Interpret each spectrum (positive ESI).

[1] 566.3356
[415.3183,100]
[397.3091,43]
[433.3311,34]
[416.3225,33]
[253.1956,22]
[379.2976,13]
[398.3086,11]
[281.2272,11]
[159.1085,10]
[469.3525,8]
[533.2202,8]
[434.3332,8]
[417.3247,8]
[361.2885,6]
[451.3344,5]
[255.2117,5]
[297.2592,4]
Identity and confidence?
Composition C27H52NO9S+; not identified further. tR 256 s.

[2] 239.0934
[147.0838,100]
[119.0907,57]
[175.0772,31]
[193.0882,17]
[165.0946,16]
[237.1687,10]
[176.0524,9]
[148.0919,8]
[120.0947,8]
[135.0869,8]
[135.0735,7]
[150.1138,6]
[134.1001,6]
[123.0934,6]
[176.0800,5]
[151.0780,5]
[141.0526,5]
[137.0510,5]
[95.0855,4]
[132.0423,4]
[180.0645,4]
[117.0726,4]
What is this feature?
Losses from the precursor: CH2O2 to 193.0882, CH2O2 + H2O to 175.0772, C2H2O3 to 165.0946. Formula: undetermined. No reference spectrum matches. tR 157 s.

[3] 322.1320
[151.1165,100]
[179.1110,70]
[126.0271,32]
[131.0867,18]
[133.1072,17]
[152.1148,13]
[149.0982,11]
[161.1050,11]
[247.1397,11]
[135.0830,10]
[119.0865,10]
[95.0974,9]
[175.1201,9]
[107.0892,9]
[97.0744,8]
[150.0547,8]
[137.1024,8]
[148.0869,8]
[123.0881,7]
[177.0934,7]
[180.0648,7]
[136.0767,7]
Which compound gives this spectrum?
Composition C13H24NO6S+; not identified further. A better scan would help confirm this. tR 182 s.

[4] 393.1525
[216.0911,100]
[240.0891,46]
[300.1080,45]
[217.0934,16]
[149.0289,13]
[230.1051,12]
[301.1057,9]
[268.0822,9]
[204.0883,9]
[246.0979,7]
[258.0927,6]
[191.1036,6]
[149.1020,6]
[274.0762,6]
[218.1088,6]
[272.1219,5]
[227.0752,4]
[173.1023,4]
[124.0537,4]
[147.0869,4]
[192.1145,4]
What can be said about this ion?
Tentatively COC(=O)NC(C(=O)OC)C(O)Cc1c(C)nc2n(C)c3nc[nH]c3c(=O)n12 (C16H20N6O6, [M+H]+). tR 167 s.
Candidates for C16H20N6O6 [M+H]+, with the chance of each: COC(=O)NC(C(=O)OC)C(O)Cc1c(C)nc2n(C)c3nc[nH]c3c(=O)n12: 0.62 | COC(=O)NC(CC(O)c1c(C)nc2n(C)c3nc[nH]c3c(=O)n12)C(=O)OC (in silico): 0.03 | not listed: 0.35
Annotated peaks: 147.0869: C4H11N4O2+ | 149.1020: C4H13N4O2+ | 173.1023: C6H13N4O2+ | 204.0883: C9H10N5O+ | 272.1219: C11H18N3O5+ | 274.0762: C8H12N5O6+ | 300.1080: C14H14N5O3+ | 301.1057: C13H13N6O3+

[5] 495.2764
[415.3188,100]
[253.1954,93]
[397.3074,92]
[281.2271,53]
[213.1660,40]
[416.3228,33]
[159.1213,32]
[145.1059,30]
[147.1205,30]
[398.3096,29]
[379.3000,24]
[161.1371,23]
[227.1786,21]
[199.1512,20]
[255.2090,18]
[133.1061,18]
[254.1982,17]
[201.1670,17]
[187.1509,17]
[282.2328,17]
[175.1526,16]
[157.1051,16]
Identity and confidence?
Ion C27H43O6S+, likely [M+H-2H2O]+ of C27H46O8S; structure open. Likely class: Steroids and steroid derivatives. tR 236 s.
Candidates for C27H46O8S [M+H-2H2O]+, with the chance of each: CC(CCC1OCC1COS(=O)(=O)O)C1CCC2C3C(O)CC4CC(O)CCC4(C)C3CC(O)C12C (in silico): 0.08 | CC(COS(=O)(=O)O)C(=O)CCC(C)C1CCC2C3C(O)CC4CC(O)CCC4(C)C3CC(O)C12C (in silico): 0.03 | not listed: 0.89
Annotated peaks: 147.1205: C8H19S+ | 157.1051: C9H17S+ | 159.1213: C9H19S+ | 161.1371: C9H21S+ | 175.1526: C10H23S+ | 187.1509: C11H23S+ | 199.1512: C12H23S+ | 201.1670: C12H25S+ | 213.1660: C13H25S+ | 227.1786: C17H23+ | 253.1954: C19H25+ | 255.2090: C19H27+ | 379.3000: C24H43OS+ | 397.3074: C27H41O2+ | 415.3188: C27H43O3+

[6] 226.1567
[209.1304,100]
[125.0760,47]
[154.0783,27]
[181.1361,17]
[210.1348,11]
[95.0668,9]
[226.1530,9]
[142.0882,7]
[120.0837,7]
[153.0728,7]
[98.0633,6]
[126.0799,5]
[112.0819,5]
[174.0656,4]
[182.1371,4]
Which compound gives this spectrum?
Composition C11H20N3O2+; not identified further. A better scan would help confirm this. tR 24 s.

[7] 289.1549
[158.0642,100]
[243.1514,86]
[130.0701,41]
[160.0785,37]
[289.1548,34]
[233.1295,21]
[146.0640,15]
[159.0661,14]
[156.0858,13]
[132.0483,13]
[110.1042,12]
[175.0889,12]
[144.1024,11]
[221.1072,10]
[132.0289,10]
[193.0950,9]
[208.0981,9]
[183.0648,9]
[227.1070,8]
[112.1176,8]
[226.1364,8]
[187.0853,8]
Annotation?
Best ion formula, uncertain: C16H21N2O3+. A better scan would help confirm this. Much of the strong signal is not assigned to this ion. tR 190 s.

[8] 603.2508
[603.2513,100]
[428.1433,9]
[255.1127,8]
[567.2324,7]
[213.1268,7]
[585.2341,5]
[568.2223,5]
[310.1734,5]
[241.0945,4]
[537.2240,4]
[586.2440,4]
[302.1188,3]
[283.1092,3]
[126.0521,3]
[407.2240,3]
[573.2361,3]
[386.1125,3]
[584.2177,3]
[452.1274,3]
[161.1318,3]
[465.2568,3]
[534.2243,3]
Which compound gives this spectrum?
Ion C30H39N2O11+, likely [M+H]+ of C30H38N2O11; structure open. A better scan would help confirm this. tR 221 s.
Candidates for C30H38N2O11 [M+H]+, with the chance of each: COc1cc(C=CC(=O)NCCCCNC(=O)C=Cc2ccc(OC3OC(CO)C(O)C(O)C3O)c(OC)c2)ccc1O (in silico): 0.14 | not listed: 0.86
Annotated peaks: 161.1318: C12H17+ | 213.1268: C15H17O+ | 255.1127: C15H15N2O2+ | 302.1188: C20H16NO2+ | 537.2240: C29H33N2O8+ | 567.2324: C30H35N2O9+ | 568.2223: C30H34NO10+ | 603.2513: C30H39N2O11+ (precursor)

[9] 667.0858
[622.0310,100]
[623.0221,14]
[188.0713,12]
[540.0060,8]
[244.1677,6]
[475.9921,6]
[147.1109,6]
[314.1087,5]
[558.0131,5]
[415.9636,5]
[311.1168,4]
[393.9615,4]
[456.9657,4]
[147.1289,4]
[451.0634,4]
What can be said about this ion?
Losses from the precursor: C2H7N to 622.0310. Formula: undetermined. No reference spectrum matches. tR 58 s.

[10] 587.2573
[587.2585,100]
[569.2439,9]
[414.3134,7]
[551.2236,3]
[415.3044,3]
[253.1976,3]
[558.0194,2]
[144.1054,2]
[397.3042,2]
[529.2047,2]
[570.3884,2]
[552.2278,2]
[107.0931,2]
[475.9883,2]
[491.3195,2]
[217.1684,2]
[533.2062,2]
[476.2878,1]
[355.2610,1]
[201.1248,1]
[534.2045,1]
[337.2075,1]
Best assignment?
Best ion formula, uncertain: C27H48KO9S+. Another ion of the same compound would help confirm this. tR 257 s.

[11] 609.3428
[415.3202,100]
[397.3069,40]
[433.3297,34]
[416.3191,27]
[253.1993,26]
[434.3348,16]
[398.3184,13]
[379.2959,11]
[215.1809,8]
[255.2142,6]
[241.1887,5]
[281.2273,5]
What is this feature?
Best ion formula, uncertain: C32H50NO10+. Likely class: Steroids and steroid derivatives. What was isolated is the M+1 isotope of that ion. tR 249 s.

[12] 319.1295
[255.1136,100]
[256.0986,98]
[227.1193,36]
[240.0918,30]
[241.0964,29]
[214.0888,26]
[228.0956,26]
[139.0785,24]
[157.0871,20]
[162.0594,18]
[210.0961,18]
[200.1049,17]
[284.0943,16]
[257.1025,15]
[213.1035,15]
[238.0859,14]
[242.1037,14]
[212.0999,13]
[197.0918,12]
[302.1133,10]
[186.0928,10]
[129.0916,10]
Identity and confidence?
Ion C16H19N2O5+, likely [M+H]+ of C16H18N2O5; structure open. tR 208 s.
Annotated peaks: 129.0916: C7H13O2+ | 157.0871: C8H13O3+ | 186.0928: C12H12NO+ | 197.0918: C9H13N2O3+ | 200.1049: C13H14NO+ | 213.1035: C13H13N2O+ | 227.1193: C14H15N2O+ | 238.0859: C15H12NO2+ | 241.0964: C14H13N2O2+ | 242.1037: C11H16NO5+ | 255.1136: C15H15N2O2+ | 256.0986: C15H14NO3+

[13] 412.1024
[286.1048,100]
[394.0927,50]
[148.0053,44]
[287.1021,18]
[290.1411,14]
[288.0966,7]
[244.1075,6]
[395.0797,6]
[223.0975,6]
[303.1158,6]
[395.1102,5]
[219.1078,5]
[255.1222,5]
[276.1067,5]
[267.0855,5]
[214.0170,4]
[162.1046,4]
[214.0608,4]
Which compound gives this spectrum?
Losses from the precursor: H2O to 394.0927. Formula candidates: C18H22NO8S+ (score 0.14, explains 91%). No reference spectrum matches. tR 192 s.

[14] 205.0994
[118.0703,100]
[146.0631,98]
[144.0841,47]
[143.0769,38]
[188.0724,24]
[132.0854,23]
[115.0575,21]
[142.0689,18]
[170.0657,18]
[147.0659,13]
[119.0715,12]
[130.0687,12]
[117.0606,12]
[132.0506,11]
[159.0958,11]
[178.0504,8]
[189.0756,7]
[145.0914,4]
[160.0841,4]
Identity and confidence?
Ion C11H13N2O2+, likely [M+H]+ of C11H12N2O2; structure open. Much of the strong signal is not assigned to this ion. tR 40 s.

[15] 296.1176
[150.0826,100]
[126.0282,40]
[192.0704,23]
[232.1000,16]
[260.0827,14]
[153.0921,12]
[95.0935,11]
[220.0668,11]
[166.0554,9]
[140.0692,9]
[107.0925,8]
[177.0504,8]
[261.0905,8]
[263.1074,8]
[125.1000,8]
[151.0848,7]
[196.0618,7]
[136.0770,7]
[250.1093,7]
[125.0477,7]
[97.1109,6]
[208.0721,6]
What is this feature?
Losses from the precursor: CH2O2 + H2O to 232.1000. Formula: undetermined. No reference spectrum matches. tR 136 s.

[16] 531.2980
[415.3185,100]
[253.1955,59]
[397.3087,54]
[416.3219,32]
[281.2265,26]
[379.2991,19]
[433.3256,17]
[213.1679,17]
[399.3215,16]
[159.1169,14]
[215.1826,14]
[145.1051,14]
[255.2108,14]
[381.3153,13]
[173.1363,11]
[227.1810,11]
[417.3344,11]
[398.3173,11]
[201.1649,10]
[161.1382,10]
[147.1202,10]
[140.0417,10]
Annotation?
Composition C27H47O8S+; not identified further. Likely class: Steroids and steroid derivatives. tR 263 s.
Annotated peaks: 145.1051: C8H17S+ | 147.1202: C8H19S+ | 159.1169: C12H15+ | 173.1363: C10H21S+ | 213.1679: C13H25S+ | 215.1826: C13H27S+ | 253.1955: C19H25+ | 255.2108: C19H27+ | 281.2265: C21H29+ | 379.2991: C24H43OS+ | 381.3153: C24H45OS+

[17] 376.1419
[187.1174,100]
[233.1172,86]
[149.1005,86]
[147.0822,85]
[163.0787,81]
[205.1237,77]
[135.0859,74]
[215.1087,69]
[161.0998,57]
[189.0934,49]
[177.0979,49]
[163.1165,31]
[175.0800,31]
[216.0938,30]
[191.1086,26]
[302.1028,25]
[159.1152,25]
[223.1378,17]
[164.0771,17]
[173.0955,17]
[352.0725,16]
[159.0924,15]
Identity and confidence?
Best ion formula, uncertain: C16H26NO7S+. A better scan would help confirm this. tR 137 s.
Annotated peaks: 147.0822: C7H15OS+ | 149.1005: C7H17OS+ | 159.1152: C12H15+ | 161.0998: C8H17OS+ | 163.0787: C7H15O2S+ | 163.1165: C8H19OS+ | 173.0955: C12H13O+ | 175.0800: C8H15O2S+ | 189.0934: C9H17O2S+ | 191.1086: C9H19O2S+ | 215.1087: C11H19O2S+ | 223.1378: C10H23O3S+ | 233.1172: C14H17O3+ | 302.1028: C13H20NO5S+

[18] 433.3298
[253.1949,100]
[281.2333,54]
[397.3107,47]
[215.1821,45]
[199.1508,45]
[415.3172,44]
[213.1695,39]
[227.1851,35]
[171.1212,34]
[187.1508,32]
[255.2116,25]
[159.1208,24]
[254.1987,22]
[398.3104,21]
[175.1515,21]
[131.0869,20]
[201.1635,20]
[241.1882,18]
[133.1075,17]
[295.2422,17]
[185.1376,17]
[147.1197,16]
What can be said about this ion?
Composition C27H45O4+; not identified further. A better scan would help confirm this. Much of the strong signal is not assigned to this ion. tR 237 s.

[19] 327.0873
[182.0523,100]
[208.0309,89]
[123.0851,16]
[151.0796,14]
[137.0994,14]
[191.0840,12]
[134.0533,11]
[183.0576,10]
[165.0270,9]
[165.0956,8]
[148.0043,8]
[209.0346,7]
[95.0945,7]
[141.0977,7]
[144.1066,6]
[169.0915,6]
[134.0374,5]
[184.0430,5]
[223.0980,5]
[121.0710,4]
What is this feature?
Best ion formula, uncertain: C11H15N6O4S+. A better scan would help confirm this. tR 162 s.
Candidates for C11H14N6O4S [M+H]+, with the chance of each: CSc1nc(NC(=O)NC(C(=O)O)C(C)O)c2[nH]cnc2n1: 0.31 | not listed: 0.69
Annotated peaks: 134.0374: C3H8N3OS+ | 184.0430: C8H10NO2S+

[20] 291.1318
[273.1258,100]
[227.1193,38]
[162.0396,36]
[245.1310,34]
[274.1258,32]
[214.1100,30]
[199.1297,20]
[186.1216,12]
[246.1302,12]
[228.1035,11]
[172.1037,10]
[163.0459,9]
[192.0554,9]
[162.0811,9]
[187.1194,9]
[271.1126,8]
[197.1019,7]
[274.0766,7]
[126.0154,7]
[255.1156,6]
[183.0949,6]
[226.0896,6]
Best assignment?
Best ion formula, uncertain: C15H19N2O4+. tR 146 s.

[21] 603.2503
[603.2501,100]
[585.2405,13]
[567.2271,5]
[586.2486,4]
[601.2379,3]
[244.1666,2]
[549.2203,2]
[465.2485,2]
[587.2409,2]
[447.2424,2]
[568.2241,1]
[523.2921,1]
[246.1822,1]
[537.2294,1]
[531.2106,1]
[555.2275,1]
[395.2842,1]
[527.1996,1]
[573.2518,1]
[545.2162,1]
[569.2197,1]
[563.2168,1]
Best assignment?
Ion C30H39N2O11+, likely [M+H]+ of C30H38N2O11; structure open. A better scan would help confirm this. tR 227 s.
Candidates for C30H38N2O11 [M+H]+, with the chance of each: COc1cc(C=CC(=O)NCCCCNC(=O)C=Cc2ccc(OC3OC(CO)C(O)C(O)C3O)c(OC)c2)ccc1O (in silico): 0.11 | not listed: 0.89
Annotated peaks: 527.1996: C27H31N2O9+ | 531.2106: C30H31N2O7+ | 537.2294: C27H37O11+ | 545.2162: C27H33N2O10+ | 549.2203: C30H33N2O8+ | 555.2275: C29H35N2O9+ | 585.2405: C30H37N2O10+ | 603.2501: C30H39N2O11+ (precursor)

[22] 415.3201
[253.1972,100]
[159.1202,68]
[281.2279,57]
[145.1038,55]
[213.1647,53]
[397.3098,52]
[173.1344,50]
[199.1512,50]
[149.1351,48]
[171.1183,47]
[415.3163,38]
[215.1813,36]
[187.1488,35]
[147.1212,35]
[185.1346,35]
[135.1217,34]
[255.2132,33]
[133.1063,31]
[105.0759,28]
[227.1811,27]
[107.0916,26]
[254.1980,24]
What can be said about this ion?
Composition C27H43O3+; not identified further. A better scan would help confirm this. Much of the strong signal is not assigned to this ion. tR 237 s.

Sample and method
Source given for the study: animalia
Acquired on: maXis
Preparation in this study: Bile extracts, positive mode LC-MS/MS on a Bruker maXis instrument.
Material: bile
Method: positive mode LC-MS/MS, maXis
Study: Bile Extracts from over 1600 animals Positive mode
